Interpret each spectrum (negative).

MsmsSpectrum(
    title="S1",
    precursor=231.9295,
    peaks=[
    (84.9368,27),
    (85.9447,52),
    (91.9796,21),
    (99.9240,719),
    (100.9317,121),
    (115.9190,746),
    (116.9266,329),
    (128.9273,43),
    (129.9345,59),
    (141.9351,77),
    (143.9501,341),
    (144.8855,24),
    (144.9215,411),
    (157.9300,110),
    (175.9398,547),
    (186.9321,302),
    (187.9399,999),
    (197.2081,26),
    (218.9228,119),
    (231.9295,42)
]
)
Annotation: Likely inorganic or metal-containing ion. RT 541 s. Collision energy 25.

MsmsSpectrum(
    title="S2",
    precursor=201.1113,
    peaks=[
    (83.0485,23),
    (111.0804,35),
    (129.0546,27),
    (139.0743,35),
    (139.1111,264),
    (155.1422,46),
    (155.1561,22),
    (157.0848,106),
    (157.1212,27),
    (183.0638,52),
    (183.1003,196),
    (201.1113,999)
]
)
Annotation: Tentative composition C10H17O4-. The spectrum may be mixed. RT 541 s. Collision energy 25.
Fragment ions: 111.0804 = C7H11O- loss of C3H6O3; 129.0546 = C6H9O3- loss of C4H8O; 139.1111 = C9H15O- loss of CH2O3; 157.1212 = C9H17O2- loss of CO2; 183.1003 = C10H15O3- loss of H2O; 201.1113 = C10H17O4- precursor

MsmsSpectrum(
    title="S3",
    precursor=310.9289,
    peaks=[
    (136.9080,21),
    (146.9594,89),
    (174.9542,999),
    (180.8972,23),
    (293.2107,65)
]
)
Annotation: Likely inorganic or metal-containing ion. RT 535 s. Collision energy 25.

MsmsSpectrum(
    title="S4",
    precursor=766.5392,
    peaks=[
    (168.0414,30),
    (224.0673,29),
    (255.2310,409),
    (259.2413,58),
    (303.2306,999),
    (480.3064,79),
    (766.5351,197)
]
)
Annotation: Tentative composition C41H77NNaO10-. This ion alone may not settle the call. RT 545 s. Collision energy 25.
Fragment ions: 255.2310 = C16H31O2-; 259.2413 = C19H31-; 303.2306 = C20H31O2-; 766.5351 = C41H77NNaO10- precursor

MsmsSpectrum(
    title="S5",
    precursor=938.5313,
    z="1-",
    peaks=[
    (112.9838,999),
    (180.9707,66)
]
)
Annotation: Probably PS 39:4, C45H80NO10P, as [M+CF3COO]-. This ion alone may not settle the call. RT 552 s. Collision energy 25.
Fragment ions: 180.9707 = CH4F2O6P-

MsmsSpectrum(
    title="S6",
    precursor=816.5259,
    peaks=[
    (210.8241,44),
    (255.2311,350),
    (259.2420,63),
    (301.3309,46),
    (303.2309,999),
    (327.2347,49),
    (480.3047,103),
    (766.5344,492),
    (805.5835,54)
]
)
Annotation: Probably PC 36:4, C44H80NO8P, as [M+Cl]-. RT 540 s. Collision energy 25.
Fragment ions: 255.2311 = C16H31O2-; 259.2420 = C19H31-; 303.2309 = C20H31O2-

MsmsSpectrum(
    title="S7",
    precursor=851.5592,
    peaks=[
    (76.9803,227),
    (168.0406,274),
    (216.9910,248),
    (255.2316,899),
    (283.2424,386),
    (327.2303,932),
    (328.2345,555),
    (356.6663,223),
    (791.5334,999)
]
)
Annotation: The ion is C47H81NO10P-. The selected precursor is its M+1 isotope peak. RT 550 s. Collision energy 25.

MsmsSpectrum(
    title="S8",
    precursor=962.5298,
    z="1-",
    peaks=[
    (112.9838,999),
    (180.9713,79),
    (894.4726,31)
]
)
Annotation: Tentative composition C49H82NNaO14P-. This ion alone may not settle the call. RT 538 s. Collision energy 25.
Fragment ions: 112.9838 = C2H2NaO4-

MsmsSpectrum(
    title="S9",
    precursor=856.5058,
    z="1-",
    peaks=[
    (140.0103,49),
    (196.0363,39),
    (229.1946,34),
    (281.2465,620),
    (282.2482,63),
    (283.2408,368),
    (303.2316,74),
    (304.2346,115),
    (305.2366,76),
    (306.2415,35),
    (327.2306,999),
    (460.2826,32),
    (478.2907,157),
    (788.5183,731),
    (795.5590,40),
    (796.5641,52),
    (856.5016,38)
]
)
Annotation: Probably PE 40:7, C45H76NO8P, as [M-H+HCOONa]-. This ion alone may not settle the call. RT 548 s. Collision energy 25.
Fragment ions: 281.2465 = C18H33O2-; 283.2408 = C21H31-; 327.2306 = C22H31O2-; 788.5183 = C45H75NO8P- loss of CHNaO2; 856.5016 = C46H76NNaO10P- precursor

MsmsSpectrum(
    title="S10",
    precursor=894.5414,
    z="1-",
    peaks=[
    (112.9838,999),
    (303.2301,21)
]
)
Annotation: Tentative composition C46H82NNaO12P-. This ion alone may not settle the call. RT 544 s. Collision energy 25.
Fragment ions: 112.9838 = C2H2NaO4-

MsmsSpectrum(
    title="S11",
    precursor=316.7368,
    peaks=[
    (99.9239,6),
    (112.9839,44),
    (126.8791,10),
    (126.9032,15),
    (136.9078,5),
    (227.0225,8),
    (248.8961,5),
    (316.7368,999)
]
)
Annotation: Likely inorganic or metal-containing ion. RT 537 s. Collision energy 25.

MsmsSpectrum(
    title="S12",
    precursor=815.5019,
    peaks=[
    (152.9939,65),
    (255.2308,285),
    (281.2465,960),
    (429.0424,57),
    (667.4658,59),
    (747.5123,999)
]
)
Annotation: Tentative composition C41H77NaO12P-. This ion alone may not settle the call. RT 550 s. Collision energy 25.
Fragment ions: 255.2308 = C16H31O2-; 281.2465 = C18H33O2-; 667.4658 = C38H68O7P-; 747.5123 = C40H76O10P- loss of CHNaO2

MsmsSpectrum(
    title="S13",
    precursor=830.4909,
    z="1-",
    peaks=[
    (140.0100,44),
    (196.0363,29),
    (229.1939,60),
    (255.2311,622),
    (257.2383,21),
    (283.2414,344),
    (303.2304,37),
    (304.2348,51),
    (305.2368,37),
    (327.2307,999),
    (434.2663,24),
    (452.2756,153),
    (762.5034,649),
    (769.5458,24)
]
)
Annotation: Probably PE 38:6, C43H74NO8P, as [M-H+HCOONa]-. This ion alone may not settle the call. RT 537 s. Collision energy 25.
Fragment ions: 229.1939 = C17H25-; 255.2311 = C16H31O2-; 283.2414 = C21H31-; 327.2307 = C22H31O2-; 762.5034 = C43H73NO8P- loss of CHNaO2

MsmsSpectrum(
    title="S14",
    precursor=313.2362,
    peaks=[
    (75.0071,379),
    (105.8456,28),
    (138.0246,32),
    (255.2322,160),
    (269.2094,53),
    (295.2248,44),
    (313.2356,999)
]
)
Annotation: C18H33O4-; most likely C18H34O4 as [M-H]-. No structure assigned. RT 539 s. Collision energy 25.

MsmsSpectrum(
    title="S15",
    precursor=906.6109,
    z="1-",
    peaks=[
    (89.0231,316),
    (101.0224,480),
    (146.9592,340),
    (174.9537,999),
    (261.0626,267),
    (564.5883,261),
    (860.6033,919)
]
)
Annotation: Tentative composition C47H88NO15-. Much of the strong signal is not assigned to this ion. RT 535 s. Collision energy 25.

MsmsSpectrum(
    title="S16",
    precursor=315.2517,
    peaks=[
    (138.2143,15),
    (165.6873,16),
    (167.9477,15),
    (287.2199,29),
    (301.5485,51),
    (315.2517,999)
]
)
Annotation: The ion is C18H35O4-. This scan alone may not settle the call. RT 539 s. Collision energy 25.

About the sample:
Organism: Mus musculus
Acquired on: Thermo Q Exactive Plus Orbitrap
Preparation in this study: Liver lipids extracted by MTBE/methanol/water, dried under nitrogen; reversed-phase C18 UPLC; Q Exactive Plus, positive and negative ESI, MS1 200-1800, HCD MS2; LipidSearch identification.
Treatment: high-fat diet
Method: negative mode, reversed phase C18
Genotype: wild type
Material: liver
Time: 16 weeks
Dataset: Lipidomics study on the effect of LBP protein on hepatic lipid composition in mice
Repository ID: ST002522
